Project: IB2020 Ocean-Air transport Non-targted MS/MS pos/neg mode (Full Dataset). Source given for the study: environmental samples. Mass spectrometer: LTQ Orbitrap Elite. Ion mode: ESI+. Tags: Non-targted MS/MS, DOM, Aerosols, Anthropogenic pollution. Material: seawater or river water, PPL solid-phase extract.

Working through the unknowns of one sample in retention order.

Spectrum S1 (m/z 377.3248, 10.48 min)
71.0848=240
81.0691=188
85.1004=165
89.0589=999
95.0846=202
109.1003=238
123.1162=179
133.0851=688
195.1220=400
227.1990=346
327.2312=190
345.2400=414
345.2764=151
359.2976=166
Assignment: C21H45O5+; most likely C21H44O5 as [M+H]+. No structure assigned. Class: Organooxygen compounds.
Candidates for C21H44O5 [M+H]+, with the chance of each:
- 2-[2-[2-(2-tridecoxyethoxy)ethoxy]ethoxy]ethanol, CCCCCCCCCCCCCOCCOCCOCCOCCO 38%
- not listed 62%
Annotated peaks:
- 71.0848: C5H11+
- 81.0691: C6H9+
- 85.1004: C6H13+
- 95.0846: C7H11+
- 109.1003: C8H13+
- 123.1162: C9H15+
- 195.1220: C8H19O5+

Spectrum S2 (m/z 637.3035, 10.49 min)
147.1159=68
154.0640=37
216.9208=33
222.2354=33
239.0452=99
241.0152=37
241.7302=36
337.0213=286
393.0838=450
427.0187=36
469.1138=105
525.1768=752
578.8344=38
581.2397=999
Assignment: [M+H]+ of C33H50O8P2; best candidate, uncertain: CC(C)(C)c1ccc(OP2(=O)OCC3(CO2)COP(=O)(Oc2ccc(C(C)(C)C)cc2C(C)(C)C)OC3)c(C(C)(C)C)c1. This scan alone may not settle the call.
Candidates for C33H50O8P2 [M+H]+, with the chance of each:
- CC(C)(C)c1ccc(OP2(=O)OCC3(CO2)COP(=O)(Oc2ccc(C(C)(C)C)cc2C(C)(C)C)OC3)c(C(C)(C)C)c1 60%
- not listed 40%
Annotated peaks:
- 147.1159: C11H15+
- 239.0452: C11H12O4P+
- 337.0213: C11H15O8P2+
- 393.0838: C15H23O8P2+
- 469.1138: C21H27O8P2+
- 525.1768: C25H35O8P2+
- 581.2397: C29H43O8P2+ (C4H8 lost)

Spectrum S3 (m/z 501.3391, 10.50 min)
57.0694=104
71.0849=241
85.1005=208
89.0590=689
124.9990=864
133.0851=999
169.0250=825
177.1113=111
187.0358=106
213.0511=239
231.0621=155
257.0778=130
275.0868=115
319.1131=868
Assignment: By mass alone: 133.0851 C6H13O3+, 89.0590 C4H9O2+, 85.1005 C6H13+, 71.0849 C5H11+, 57.0694 C4H9+. Often a marker: 133.0851 (polyethylene glycol unit), 89.0590 (polyethylene glycol unit); isomers are possible.

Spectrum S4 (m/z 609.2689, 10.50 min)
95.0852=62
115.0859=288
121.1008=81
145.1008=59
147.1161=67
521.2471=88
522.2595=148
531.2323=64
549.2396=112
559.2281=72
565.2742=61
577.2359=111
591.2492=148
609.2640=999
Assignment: Ion formula probably C35H37N4O6+. Class: Tetrapyrroles and derivatives.
Annotated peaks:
- 95.0852: C7H11+
- 115.0859: C5H11N2O+
- 121.1008: C9H13+
- 145.1008: C11H13+
- 147.1161: C11H15+
- 522.2595: C34H36NO4+ (CHN3O2 lost)
- 531.2323: C30H33N3O6+•
- 559.2281: C34H31N4O4+ (CH6O2 lost)
- 609.2640: C35H37N4O6+ precursor

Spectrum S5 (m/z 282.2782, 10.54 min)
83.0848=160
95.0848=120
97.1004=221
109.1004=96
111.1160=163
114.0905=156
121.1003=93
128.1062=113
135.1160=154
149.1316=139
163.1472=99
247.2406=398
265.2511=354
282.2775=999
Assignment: Tentatively the lipid FA 18:1 amide (C18H35NO, [M+H]+).
Annotated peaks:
- 83.0848: C6H11+
- 95.0848: C7H11+
- 97.1004: C7H13+
- 109.1004: C8H13+
- 111.1160: C8H15+
- 114.0905: C6H12NO+
- 121.1003: C9H13+
- 128.1062: C7H14NO+
- 135.1160: C10H15+
- 149.1316: C11H17+
- 247.2406: C18H31+ (H2O + NH3 lost)
- 265.2511: C18H33O+ (NH3 lost)
- 282.2775: C18H36NO+ precursor

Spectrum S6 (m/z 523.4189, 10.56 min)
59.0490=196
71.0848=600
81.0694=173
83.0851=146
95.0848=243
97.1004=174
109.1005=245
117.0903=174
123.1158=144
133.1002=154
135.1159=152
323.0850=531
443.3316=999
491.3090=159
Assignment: C28H59O8+; most likely C28H58O8 as [M+H]+. No structure assigned. Class: Organooxygen compounds. This scan alone may not settle the call.
Candidates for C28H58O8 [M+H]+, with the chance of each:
- CCCCCCCCCCCCCCOCCOCCOCCOCCOCCOCCOCCO 43%
- not listed 57%
Annotated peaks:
- 59.0490: C3H7O+
- 71.0848: C5H11+
- 81.0694: C6H9+
- 83.0851: C6H11+
- 95.0848: C7H11+
- 97.1004: C7H13+
- 109.1005: C8H13+
- 117.0903: C6H13O2+
- 123.1158: C9H15+
- 133.1002: C10H13+
- 135.1159: C10H15+

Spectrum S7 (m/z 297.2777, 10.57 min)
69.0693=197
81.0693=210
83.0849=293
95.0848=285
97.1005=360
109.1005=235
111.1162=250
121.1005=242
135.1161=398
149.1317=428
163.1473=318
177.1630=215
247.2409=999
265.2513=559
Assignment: C19H37O2+; most likely C19H36O2 as [M+H]+. No structure assigned.
Annotated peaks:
- 69.0693: C5H9+
- 81.0693: C6H9+
- 83.0849: C6H11+
- 95.0848: C7H11+
- 97.1005: C7H13+
- 109.1005: C8H13+
- 111.1162: C8H15+
- 121.1005: C9H13+
- 135.1161: C10H15+
- 149.1317: C11H17+
- 163.1473: C12H19+
- 247.2409: C18H31+ (CH6O2 lost)
- 265.2513: C18H33O+ (CH4O lost)

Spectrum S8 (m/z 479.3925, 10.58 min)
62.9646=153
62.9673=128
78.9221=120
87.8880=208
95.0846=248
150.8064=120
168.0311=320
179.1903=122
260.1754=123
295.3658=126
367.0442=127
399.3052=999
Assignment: Composition C26H55O7+; not identified further. This scan alone may not settle the call.

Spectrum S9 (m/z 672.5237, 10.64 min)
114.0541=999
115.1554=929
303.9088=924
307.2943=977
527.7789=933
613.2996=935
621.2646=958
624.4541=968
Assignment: Composition C34H74NO11+; not identified further. This scan alone may not settle the call.

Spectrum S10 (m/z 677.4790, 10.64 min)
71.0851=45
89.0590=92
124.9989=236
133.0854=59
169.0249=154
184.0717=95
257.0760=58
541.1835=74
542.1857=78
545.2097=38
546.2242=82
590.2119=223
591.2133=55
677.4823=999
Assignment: By mass alone: 133.0854 C6H13O3+, 89.0590 C4H9O2+, 71.0851 C5H11+. Often a marker: 133.0854 (polyethylene glycol unit), 89.0590 (polyethylene glycol unit); isomers are possible.

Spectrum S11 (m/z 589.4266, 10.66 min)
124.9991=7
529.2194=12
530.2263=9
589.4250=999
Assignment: Composition C30H62NaO9+; not identified further. Another ion of the same compound would help confirm this.

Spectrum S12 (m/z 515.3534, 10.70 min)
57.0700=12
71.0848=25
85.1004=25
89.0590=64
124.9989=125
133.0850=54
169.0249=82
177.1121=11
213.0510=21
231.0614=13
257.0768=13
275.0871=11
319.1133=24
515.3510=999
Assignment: Ion formula probably C26H52NaO8+.
Annotated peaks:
- 57.0700: C4H9+
- 71.0848: C5H11+
- 85.1004: C6H13+
- 89.0590: C4H9O2+
- 133.0850: C6H13O3+
- 515.3510: C26H52NaO8+ precursor

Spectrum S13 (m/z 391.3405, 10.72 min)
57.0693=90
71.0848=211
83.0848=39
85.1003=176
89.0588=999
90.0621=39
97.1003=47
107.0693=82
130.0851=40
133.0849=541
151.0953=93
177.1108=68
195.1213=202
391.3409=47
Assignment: [M+H]+ of C22H46O5; a weak lead is 2-[2-[2-(2-tetradecoxyethoxy)ethoxy]ethoxy]ethanol, CCCCCCCCCCCCCCOCCOCCOCCOCCO or something close to it. Class: Organooxygen compounds.
Candidates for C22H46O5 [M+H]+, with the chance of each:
- 2-[2-[2-(2-tetradecoxyethoxy)ethoxy]ethoxy]ethanol, CCCCCCCCCCCCCCOCCOCCOCCOCCO 64%
- not listed 36%
Annotated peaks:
- 57.0693: C4H9+
- 71.0848: C5H11+
- 85.1003: C6H13+
- 97.1003: C7H13+
- 107.0693: C4H11O3+
- 151.0953: C6H15O4+
- 195.1213: C8H19O5+
- 391.3409: C22H47O5+ precursor

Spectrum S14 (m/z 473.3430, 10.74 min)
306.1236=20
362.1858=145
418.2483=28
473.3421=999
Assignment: Composition C24H50NaO7+; not identified further. Another ion of the same compound would help confirm this.

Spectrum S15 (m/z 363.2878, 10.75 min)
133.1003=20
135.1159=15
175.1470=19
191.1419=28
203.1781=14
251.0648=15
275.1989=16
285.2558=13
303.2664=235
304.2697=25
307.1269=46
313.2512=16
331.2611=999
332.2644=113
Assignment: C23H39O3+; most likely C23H38O3 as [M+H]+. No structure assigned.
Annotated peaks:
- 303.2664: C21H35O+ (C2H4O2 lost)
- 331.2611: C22H35O2+ (CH4O lost)

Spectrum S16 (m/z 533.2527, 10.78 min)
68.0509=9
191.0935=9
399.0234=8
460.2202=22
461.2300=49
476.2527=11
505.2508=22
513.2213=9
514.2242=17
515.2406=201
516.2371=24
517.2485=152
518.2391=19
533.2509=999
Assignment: Ion formula probably C33H33N4O3+.
Candidates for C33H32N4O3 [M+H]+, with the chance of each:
- C=CC1=C(C)C2=NC1=CC1=NC(=CC3=C(C)C4=C(O)C5(O)C(=O)CCC6C(=C5C4=N3)NC(=C2)C6C)C(CC)=C1C 14%
- not listed 86%
Annotated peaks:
- 461.2300: C30H29N4O+ (C3H4O2 lost)
- 515.2406: C33H31N4O2+ (H2O lost)
- 533.2509: C33H33N4O3+ precursor

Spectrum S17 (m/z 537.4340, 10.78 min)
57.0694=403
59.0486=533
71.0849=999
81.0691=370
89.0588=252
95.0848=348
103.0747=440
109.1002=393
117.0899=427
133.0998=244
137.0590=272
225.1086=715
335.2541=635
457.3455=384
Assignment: C29H61O8+; most likely C29H60O8 as [M+H]+. No structure assigned. Class: Organooxygen compounds. This scan alone may not settle the call.
Candidates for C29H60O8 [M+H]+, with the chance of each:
- CCCCCCCCOCC(C)OCC(C)OCC(C)OCC(C)OCC(C)OCC(C)OCC(C)O (in silico) 10%
- not listed 90%
Annotated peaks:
- 57.0694: C4H9+
- 59.0486: C3H7O+
- 71.0849: C5H11+
- 81.0691: C6H9+
- 95.0848: C7H11+
- 103.0747: C5H11O2+
- 109.1002: C8H13+
- 117.0899: C6H13O2+
- 133.0998: C10H13+
- 137.0590: C8H9O2+

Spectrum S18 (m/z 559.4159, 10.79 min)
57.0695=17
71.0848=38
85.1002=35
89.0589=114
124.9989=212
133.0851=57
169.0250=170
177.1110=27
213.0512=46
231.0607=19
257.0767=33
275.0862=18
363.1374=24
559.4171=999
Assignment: [M+Na]+ of C29H60O8; a weak lead is CCCCCCCCCCCCOCCOCCOCCOCCOCCCCCOCCOCCO or something close to it. Class: Organooxygen compounds. Another ion of the same compound would help confirm this.
Annotated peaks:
- 57.0695: C4H9+
- 71.0848: C5H11+
- 85.1002: C6H13+
- 559.4171: C29H60NaO8+ precursor

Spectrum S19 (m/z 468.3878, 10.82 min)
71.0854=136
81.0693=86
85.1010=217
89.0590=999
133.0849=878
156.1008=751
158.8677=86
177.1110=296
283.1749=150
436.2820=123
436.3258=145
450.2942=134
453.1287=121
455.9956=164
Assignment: Ion formula probably C24H54NO7+. Class: Organooxygen compounds. This scan alone may not settle the call.
Annotated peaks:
- 71.0854: C5H11+
- 81.0693: C6H9+
- 85.1010: C6H13+
- 156.1008: C8H14NO2+

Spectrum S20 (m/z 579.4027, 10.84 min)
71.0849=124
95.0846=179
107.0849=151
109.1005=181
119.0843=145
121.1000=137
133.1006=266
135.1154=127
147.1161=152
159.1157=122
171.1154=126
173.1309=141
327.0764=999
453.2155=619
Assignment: By mass alone: 173.1309 C13H17+, 171.1154 C13H15+, 159.1157 C12H15+, 147.1161 C11H15+, 135.1154 C10H15+, 133.1006 C10H13+, 121.1000 C9H13+, 119.0843 C9H11+, 109.1005 C8H13+, 107.0849 C8H11+, 95.0846 C7H11+, 71.0849 C5H11+.

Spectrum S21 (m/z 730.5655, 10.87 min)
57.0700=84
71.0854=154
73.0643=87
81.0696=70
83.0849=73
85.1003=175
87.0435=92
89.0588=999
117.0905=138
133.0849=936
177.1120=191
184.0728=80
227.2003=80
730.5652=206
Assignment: [M+NH4]+ of C37H76O12; a weak lead is CCCCCCCCCCCCCCCOCCOCCOCCOCCOCCOCCOCCOCCOCCOCCOCCO or something close to it. Class: Organooxygen compounds.
Candidates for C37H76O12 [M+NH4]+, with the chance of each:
- CCCCCCCCCCCCCCCOCCOCCOCCOCCOCCOCCOCCOCCOCCOCCOCCO 51%
- not listed 49%
Annotated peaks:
- 57.0700: C4H9+
- 71.0854: C5H11+
- 73.0643: C4H9O+
- 81.0696: C6H9+
- 83.0849: C6H11+
- 85.1003: C6H13+
- 87.0435: C4H7O2+
- 89.0588: C4H9O2+
- 117.0905: C6H13O2+
- 133.0849: C6H13O3+
- 730.5652: C37H80NO12+ precursor

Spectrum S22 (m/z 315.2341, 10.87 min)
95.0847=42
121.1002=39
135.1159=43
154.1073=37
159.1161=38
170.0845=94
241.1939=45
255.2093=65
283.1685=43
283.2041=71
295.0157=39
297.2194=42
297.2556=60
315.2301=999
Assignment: By mass alone: 95.0847 C7H11+.

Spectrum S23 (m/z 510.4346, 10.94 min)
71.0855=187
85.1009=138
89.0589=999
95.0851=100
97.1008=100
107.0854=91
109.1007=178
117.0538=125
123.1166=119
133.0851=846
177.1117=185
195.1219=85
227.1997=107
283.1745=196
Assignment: [M+NH4]+ of C27H56O7; a weak lead is CCCCCCCCCCCCCCCOCCOCCOCCOCCOCCOCCO or something close to it.
Candidates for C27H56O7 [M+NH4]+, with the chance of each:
- CCCCCCCCCCCCCCCOCCOCCOCCOCCOCCOCCO 61%
- not listed 39%
Annotated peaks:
- 71.0855: C5H11+
- 85.1009: C6H13+
- 95.0851: C7H11+
- 97.1008: C7H13+
- 107.0854: C8H11+
- 109.1007: C8H13+
- 117.0538: C5H9O3+
- 123.1166: C9H15+
- 195.1219: C8H19O5+
- 227.1997: C14H27O2+

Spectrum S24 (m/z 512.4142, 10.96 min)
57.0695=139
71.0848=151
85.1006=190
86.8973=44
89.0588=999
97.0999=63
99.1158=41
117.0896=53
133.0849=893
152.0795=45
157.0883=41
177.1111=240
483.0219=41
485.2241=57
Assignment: C26H58NO8+; most likely C26H54O8 as [M+NH4]+. No structure assigned.
Candidates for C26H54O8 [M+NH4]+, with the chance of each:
- Dodecylheptaglycol, CCCCCCCCCCCCOCCOCCOCCOCCOCCOCCOCCO 32%
- CCCCCCCCCCC(C)OCCOCCOCCOCCOCCOCCOCCO (in silico) 4%
- not listed 64%
Annotated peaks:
- 57.0695: C4H9+
- 71.0848: C5H11+
- 85.1006: C6H13+
- 89.0588: C4H9O2+
- 97.0999: C7H13+
- 99.1158: C7H15+
- 117.0896: C6H13O2+
- 133.0849: C6H13O3+
- 177.1111: C8H17O4+

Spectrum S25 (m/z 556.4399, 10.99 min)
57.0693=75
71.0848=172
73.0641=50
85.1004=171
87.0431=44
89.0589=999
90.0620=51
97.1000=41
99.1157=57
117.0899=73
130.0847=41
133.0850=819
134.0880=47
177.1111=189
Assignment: [M+NH4]+ of C28H58O9; probably Octaethylene glycol monododecyl ether, CCCCCCCCCCCCOCCOCCOCCOCCOCCOCCOCCOCCO or a near isomer. Class: Organooxygen compounds.
Candidates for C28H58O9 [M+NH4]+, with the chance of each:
- Octaethylene glycol monododecyl ether, CCCCCCCCCCCCOCCOCCOCCOCCOCCOCCOCCOCCO 73%
- not listed 27%
Annotated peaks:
- 57.0693: C4H9+
- 71.0848: C5H11+
- 73.0641: C4H9O+
- 85.1004: C6H13+
- 87.0431: C4H7O2+
- 89.0589: C4H9O2+
- 97.1000: C7H13+
- 99.1157: C7H15+
- 117.0899: C6H13O2+
- 133.0850: C6H13O3+
- 177.1111: C8H17O4+

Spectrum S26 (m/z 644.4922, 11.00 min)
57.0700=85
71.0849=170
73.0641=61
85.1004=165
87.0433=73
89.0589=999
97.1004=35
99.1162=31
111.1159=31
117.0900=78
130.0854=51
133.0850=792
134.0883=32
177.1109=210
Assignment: [M+NH4]+ of C32H66O11; a weak lead is CCCCCCCCCCCCOCCOCCOCCOCCOCCOCCOCCOCCOCCOCCO or something close to it. Class: Organooxygen compounds.
Candidates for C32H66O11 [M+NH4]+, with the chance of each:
- CCCCCCCCCCCCOCCOCCOCCOCCOCCOCCOCCOCCOCCOCCO 53%
- not listed 47%
Annotated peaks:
- 57.0700: C4H9+
- 71.0849: C5H11+
- 73.0641: C4H9O+
- 85.1004: C6H13+
- 87.0433: C4H7O2+
- 89.0589: C4H9O2+
- 117.0900: C6H13O2+
- 133.0850: C6H13O3+
- 177.1109: C8H17O4+

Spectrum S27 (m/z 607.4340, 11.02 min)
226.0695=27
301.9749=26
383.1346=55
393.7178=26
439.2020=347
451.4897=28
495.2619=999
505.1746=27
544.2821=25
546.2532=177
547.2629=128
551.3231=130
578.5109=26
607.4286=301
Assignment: Ion formula probably C39H59O5+. This scan alone may not settle the call.

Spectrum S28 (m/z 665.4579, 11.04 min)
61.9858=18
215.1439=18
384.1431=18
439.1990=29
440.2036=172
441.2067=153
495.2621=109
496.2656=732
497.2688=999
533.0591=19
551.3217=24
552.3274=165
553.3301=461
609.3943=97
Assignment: Ion formula probably C42H64O4P+. What was isolated is the M+2 isotope of that ion.

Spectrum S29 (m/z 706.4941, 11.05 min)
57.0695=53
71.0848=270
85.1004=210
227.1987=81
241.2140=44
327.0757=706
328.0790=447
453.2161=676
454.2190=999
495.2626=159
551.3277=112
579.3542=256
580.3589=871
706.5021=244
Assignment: By mass alone: 85.1004 C6H13+, 71.0848 C5H11+, 57.0695 C4H9+.
